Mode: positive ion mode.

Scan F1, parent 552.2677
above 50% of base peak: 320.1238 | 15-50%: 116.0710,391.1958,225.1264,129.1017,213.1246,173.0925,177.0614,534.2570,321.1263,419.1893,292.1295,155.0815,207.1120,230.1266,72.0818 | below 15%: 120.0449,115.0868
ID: Neutral losses: H2O to 534.2570. Fragments with one fitting formula: 173.0925 C7H13N2O3+, 116.0710 C5H10NO2+, 115.0868 C5H11N2O+. Candidate ion formulas, none certain: C25H38N5O9+ 0.17. Elutes at 180 s.

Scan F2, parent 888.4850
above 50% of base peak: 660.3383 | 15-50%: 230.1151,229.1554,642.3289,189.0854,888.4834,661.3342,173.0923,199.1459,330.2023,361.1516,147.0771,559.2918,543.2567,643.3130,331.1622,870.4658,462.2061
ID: Fragments with one fitting formula: 173.0923 C7H13N2O3+, 147.0771 C5H11N2O3+. Elutes at 206 s.

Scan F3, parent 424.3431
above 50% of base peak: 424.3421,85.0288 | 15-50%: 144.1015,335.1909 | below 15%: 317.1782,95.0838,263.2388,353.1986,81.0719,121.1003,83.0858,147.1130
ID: Ion formula probably C25H46NO4+. This ion alone may not settle the call. Confidence 0.83. Elutes at 399 s.

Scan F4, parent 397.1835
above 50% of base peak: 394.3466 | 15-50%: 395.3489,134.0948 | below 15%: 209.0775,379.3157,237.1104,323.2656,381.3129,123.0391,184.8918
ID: Ion formula probably C18H30NaO8+. This spectrum alone may not be enough to confirm it. Some main peaks are unassigned, so the spectrum may be mixed. Elutes at 599 s.

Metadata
Organism: Acinonyx jubatus
MS platform: maXis
Health: unhealthy
Treatment: original diet (Special Beef)
Method: C18 positive ESI maXis
Material: feces
Dataset: SEED - Cheetah diet / liver necrosis study -- data with LC RT shift
